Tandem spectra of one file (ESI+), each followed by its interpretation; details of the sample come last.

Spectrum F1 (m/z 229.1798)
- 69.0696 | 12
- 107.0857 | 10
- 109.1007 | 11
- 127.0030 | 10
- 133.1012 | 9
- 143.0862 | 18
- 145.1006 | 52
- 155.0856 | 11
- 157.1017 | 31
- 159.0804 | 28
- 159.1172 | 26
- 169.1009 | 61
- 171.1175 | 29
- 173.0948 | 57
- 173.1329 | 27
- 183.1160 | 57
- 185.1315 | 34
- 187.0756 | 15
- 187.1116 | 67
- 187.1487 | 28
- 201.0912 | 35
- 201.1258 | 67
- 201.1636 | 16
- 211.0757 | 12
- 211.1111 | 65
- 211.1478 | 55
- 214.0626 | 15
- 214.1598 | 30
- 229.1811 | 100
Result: Small ions: 109.1007 C8H13+, 69.0696 C5H9+. RT = 7.9 min

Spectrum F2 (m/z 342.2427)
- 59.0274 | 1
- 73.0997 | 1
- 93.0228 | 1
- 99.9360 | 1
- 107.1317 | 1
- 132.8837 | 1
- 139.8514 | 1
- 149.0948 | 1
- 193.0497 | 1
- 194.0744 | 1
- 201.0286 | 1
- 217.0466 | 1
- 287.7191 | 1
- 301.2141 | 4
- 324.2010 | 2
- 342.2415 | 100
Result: The ion is C22H32NO2+. RT = 9.2 min

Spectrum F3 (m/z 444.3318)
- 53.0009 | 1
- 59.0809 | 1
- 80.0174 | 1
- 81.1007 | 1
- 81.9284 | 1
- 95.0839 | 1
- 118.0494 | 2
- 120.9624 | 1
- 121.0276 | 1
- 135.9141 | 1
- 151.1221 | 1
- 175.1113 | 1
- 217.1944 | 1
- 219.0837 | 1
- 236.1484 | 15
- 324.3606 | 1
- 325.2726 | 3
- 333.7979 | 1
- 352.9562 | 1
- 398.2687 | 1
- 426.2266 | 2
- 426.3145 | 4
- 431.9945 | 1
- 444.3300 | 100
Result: Tentative composition C24H46NO6+. Estimated probability 0.79. RT = 8.4 min.
Assigned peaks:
444.3300 C24H46NO6+ (precursor)
325.2726 C20H37O3+
236.1484 C10H22NO5+
217.1944 C16H25+
175.1113 C12H15O+
121.0276 C7H5O2+
118.0494 C4H8NO3+

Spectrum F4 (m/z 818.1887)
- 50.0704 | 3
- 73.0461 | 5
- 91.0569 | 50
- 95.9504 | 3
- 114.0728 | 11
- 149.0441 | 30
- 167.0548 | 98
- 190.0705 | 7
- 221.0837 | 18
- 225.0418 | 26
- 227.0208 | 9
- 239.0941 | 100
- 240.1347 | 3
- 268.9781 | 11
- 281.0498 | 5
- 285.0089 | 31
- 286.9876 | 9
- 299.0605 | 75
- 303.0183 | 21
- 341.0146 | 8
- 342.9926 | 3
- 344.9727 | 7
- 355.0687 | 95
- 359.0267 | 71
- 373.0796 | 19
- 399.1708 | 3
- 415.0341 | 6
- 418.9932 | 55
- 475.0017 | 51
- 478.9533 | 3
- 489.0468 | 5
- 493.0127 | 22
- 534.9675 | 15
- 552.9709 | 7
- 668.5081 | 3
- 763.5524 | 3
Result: Reads as siloxane background ion. Estimated probability 0.95. RT = 12.5 min

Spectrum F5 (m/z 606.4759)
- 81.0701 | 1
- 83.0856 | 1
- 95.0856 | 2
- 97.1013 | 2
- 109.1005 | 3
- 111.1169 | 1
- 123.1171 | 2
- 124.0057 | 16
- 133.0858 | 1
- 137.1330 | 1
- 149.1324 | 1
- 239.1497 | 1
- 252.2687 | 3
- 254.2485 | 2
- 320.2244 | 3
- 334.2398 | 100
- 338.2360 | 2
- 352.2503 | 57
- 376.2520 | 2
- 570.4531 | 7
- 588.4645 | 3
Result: Likely formula C33H67NO6S ([M+H]+, ion C33H68NO6S+). Class: Fatty Acyls. Estimated probability 0.86. RT = 11.5 min.
Assigned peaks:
570.4531 C33H64NO4S+
352.2503 C17H38NO4S+
334.2398 C17H36NO3S+
124.0057 C2H6NO3S+
Chance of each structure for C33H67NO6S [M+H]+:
CC(C)CCCCCCCCCCCC(O)C(=O)NC(CS(=O)(=O)O)C(O)CCCCCCCCCCCC(C)C (in silico) (7%)
CCCCCCCCCCCCCCC(O)C(=O)NC(CS(=O)(=O)O)C(O)CCCCCCCCCCCCCC (4%)
not listed (89%)

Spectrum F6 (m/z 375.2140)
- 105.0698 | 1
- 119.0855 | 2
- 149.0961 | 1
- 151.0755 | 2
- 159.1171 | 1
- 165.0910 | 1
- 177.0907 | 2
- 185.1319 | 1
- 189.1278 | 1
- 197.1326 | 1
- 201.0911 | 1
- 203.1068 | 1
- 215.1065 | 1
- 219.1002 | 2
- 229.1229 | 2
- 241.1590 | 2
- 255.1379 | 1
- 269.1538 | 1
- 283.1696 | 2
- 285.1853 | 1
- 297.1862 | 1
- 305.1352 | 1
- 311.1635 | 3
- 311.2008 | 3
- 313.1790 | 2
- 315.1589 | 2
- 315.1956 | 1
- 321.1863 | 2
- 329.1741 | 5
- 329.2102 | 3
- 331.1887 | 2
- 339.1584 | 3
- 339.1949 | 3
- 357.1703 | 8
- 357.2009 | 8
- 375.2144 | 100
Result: Likely formula C20H32O5 ([M+Na]+, ion C20H32NaO5+). RT = 6.8 min

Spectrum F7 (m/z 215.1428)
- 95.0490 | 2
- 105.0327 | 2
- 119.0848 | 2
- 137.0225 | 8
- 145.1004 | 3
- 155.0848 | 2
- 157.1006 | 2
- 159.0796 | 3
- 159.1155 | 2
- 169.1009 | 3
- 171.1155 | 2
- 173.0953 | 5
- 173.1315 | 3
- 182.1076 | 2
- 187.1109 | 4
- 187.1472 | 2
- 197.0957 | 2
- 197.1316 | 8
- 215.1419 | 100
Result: The ion is C15H19O+. Estimated probability 1.00. RT = 7.3 min.
Assigned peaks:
215.1419 C15H19O+ (precursor)
197.1316 C15H17+
187.1472 C14H19+
187.1109 C13H15O+
182.1076 C14H14+•
173.1315 C13H17+
173.0953 C12H13O+
171.1155 C13H15+
169.1009 C13H13+
159.1155 C12H15+
159.0796 C11H11O+
157.1006 C12H13+
155.0848 C12H11+
145.1004 C11H13+
119.0848 C9H11+
105.0327 C7H5O+
95.0490 C6H7O+

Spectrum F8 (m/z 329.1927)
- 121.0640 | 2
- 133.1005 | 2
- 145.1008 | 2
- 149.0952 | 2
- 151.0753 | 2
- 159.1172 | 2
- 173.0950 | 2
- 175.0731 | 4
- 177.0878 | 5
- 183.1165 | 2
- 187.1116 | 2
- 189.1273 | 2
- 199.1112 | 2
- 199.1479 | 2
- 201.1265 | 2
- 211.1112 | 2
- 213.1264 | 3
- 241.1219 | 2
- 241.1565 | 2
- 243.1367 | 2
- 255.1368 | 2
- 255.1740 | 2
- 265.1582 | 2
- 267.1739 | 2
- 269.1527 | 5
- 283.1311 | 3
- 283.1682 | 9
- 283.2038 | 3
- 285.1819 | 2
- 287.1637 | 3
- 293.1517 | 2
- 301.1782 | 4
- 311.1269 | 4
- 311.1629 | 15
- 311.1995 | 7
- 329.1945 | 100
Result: Small ions: 149.0952 C10H13O+, 145.1008 C11H13+, 133.1005 C10H13+, 121.0640 C8H9O+. RT = 7.3 min

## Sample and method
Source given for the study: environmental samples
Acquired on: LTQ Orbitrap Elite
Material: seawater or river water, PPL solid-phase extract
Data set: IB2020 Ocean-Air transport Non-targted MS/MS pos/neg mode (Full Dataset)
